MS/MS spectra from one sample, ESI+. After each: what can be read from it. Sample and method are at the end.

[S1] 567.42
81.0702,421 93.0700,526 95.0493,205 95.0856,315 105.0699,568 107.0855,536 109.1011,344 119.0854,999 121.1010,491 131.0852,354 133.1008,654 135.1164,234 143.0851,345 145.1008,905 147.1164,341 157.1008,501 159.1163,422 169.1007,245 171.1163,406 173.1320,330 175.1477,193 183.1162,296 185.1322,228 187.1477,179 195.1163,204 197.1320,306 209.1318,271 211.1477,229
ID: No confident formula. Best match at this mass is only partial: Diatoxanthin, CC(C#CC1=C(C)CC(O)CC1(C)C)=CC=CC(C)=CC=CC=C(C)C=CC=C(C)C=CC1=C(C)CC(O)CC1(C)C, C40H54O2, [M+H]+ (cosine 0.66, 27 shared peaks). RT = 485 s

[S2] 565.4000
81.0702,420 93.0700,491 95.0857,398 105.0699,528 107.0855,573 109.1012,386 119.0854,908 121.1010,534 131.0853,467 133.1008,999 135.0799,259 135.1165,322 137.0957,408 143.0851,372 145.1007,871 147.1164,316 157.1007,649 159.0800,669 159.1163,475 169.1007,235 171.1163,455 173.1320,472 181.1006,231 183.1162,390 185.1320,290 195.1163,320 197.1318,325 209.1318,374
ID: No confident formula. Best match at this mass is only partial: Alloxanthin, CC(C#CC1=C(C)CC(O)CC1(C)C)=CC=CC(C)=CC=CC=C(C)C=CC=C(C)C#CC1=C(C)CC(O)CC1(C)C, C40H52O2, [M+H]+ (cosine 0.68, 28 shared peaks). RT = 489 s

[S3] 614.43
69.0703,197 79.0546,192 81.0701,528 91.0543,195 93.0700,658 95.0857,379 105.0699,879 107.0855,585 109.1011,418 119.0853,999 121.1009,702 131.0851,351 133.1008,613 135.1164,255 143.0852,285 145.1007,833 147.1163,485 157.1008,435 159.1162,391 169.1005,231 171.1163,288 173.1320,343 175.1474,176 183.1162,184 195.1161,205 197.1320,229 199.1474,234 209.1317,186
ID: Fragments with one fitting formula: 69.0703 C5H9+. No confident formula. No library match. RT = 483 s

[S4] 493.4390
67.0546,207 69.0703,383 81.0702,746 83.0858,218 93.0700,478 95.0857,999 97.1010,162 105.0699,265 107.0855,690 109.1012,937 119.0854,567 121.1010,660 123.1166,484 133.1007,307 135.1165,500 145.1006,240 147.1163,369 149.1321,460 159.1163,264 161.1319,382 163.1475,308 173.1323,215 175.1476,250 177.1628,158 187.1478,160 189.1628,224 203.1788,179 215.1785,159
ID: Fragments with one fitting formula: 97.1010 C7H13+, 83.0858 C6H11+, 69.0703 C5H9+. No confident formula. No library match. RT = 488 s

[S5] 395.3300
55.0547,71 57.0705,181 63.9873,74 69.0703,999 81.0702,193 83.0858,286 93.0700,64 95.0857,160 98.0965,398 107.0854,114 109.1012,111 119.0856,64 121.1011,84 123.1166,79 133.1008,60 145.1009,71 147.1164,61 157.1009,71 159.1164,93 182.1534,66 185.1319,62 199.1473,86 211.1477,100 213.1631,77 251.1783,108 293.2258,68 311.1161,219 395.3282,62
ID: Fragments with one fitting formula: 98.0965 C6H12N+, 83.0858 C6H11+, 69.0703 C5H9+, 57.0705 C4H9+, 55.0547 C4H7+. No confident formula. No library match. RT = 490 s

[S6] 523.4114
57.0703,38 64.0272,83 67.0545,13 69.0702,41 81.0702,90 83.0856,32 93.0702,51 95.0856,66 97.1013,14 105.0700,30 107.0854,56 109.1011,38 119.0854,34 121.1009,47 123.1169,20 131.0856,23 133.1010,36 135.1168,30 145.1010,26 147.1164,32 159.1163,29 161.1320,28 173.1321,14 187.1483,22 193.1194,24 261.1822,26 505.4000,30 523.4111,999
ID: Fragments with one fitting formula: 97.1013 C7H13+, 83.0856 C6H11+, 69.0702 C5H9+, 57.0703 C4H9+. No confident formula. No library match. RT = 489 s

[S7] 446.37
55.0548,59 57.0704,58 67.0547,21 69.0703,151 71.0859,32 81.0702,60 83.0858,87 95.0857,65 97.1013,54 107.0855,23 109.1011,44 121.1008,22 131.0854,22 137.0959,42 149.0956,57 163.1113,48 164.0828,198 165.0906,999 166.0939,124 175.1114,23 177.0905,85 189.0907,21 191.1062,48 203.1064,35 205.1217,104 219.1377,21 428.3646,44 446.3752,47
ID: Best ion formula, uncertain: C29H49O3+. What was isolated is the M+1 isotope of that ion. RT = 491 s

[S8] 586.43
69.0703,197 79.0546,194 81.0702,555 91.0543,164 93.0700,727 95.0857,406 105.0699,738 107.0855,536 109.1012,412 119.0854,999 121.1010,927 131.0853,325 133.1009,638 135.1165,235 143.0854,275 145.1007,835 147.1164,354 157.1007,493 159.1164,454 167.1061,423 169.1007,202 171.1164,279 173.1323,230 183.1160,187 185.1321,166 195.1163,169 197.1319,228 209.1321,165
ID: Fragments with one fitting formula: 69.0703 C5H9+. No confident formula. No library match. RT = 482 s

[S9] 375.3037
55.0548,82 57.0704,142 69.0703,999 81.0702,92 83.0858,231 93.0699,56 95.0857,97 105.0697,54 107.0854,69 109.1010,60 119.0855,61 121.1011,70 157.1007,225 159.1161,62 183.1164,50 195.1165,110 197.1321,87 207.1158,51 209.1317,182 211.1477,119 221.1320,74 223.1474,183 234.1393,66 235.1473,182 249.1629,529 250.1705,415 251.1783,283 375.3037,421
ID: Fragments with one fitting formula: 83.0858 C6H11+, 69.0703 C5H9+, 57.0704 C4H9+, 55.0548 C4H7+. No confident formula. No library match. RT = 482 s

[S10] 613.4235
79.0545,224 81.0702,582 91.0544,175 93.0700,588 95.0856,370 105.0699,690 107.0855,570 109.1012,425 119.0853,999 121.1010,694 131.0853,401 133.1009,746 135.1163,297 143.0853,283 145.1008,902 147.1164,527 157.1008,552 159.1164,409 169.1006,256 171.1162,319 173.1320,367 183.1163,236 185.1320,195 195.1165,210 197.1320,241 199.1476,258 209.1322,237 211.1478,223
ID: No confident formula. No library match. RT = 482 s

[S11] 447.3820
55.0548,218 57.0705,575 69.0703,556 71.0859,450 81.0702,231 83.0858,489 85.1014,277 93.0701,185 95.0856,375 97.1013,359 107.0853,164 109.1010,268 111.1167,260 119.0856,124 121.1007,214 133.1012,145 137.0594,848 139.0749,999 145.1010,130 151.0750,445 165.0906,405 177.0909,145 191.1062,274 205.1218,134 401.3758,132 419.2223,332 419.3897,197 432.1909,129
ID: Fragments with one fitting formula: 111.1167 C8H15+, 97.1013 C7H13+, 85.1014 C6H13+, 83.0858 C6H11+, 71.0859 C5H11+, 69.0703 C5H9+, 57.0705 C4H9+, 55.0548 C4H7+. No confident formula. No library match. RT = 484 s

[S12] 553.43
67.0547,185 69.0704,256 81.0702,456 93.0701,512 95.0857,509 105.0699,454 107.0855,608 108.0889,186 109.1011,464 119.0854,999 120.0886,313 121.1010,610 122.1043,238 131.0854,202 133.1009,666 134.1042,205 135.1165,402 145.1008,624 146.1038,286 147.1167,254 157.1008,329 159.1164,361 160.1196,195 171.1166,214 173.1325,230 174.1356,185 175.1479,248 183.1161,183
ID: Fragments with one fitting formula: 69.0704 C5H9+, 67.0547 C5H7+. No confident formula. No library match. RT = 483 s

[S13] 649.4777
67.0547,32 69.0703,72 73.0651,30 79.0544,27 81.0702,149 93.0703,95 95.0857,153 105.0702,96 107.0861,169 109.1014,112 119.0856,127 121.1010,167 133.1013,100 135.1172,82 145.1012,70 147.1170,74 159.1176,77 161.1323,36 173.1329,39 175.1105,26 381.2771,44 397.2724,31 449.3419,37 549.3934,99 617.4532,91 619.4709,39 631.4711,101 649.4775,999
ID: Fragments with one fitting formula: 107.0861 C8H11+, 69.0703 C5H9+, 67.0547 C5H7+. No confident formula. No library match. RT = 486 s

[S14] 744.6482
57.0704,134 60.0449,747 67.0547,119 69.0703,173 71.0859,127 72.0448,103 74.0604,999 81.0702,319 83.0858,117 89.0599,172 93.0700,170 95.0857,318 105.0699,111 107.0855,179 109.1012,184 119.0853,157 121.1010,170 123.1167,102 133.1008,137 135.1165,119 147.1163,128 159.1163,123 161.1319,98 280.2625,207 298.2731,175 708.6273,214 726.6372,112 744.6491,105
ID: Fragments with one fitting formula: 89.0599 C4H9O2+, 83.0858 C6H11+, 74.0604 C3H8NO+, 72.0448 C3H6NO+, 71.0859 C5H11+, 69.0703 C5H9+, 67.0547 C5H7+, 60.0449 C2H6NO+, 57.0704 C4H9+. No confident formula. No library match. RT = 488 s

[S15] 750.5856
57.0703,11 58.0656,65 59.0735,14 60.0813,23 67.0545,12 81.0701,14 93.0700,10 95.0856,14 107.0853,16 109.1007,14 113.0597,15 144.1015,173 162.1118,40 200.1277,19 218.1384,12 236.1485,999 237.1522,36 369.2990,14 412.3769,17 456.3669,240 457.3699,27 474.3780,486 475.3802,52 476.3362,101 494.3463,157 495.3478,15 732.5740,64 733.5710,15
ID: Fragments with one fitting formula: 58.0656 C3H8N+. No confident formula. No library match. RT = 481 s

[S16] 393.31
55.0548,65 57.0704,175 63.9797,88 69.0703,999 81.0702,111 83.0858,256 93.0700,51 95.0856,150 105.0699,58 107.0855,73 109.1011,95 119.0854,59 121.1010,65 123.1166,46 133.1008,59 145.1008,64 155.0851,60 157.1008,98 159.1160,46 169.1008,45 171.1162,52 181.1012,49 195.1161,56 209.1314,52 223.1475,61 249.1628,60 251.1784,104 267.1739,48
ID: Fragments with one fitting formula: 83.0858 C6H11+, 69.0703 C5H9+, 57.0704 C4H9+, 55.0548 C4H7+. No confident formula. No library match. RT = 490 s

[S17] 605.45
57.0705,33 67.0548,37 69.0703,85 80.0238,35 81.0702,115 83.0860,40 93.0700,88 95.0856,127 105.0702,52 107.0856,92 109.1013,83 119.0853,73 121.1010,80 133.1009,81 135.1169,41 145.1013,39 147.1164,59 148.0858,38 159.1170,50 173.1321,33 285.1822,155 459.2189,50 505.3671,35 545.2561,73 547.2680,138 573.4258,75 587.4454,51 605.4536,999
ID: Fragments with one fitting formula: 83.0860 C6H11+, 69.0703 C5H9+, 67.0548 C5H7+, 57.0705 C4H9+. No confident formula. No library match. RT = 488 s

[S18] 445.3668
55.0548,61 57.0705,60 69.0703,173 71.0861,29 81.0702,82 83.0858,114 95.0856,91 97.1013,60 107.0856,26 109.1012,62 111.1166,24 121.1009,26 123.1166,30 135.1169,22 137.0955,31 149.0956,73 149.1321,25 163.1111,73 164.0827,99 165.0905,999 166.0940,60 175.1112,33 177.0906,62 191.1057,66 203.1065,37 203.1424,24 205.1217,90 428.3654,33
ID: Fragments with one fitting formula: 97.1013 C7H13+, 83.0858 C6H11+, 69.0703 C5H9+, 57.0705 C4H9+, 55.0548 C4H7+. No confident formula. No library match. RT = 490 s

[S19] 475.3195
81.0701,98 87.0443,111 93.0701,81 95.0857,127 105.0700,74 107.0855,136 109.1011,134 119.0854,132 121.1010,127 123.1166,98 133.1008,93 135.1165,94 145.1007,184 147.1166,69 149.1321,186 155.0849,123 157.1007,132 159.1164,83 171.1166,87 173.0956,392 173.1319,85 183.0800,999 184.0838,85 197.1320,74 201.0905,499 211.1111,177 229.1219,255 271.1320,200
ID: Fragments with one fitting formula: 87.0443 C4H7O2+. No confident formula. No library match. RT = 485 s

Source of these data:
Species: Euphorbiaceae
Mass spectrometer: Q-Exactive Plus
Preparation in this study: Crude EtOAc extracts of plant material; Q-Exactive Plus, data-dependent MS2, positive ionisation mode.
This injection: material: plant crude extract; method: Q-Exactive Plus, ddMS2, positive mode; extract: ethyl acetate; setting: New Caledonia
Study: New Caledonian Euphorbiaceae part1
Accession: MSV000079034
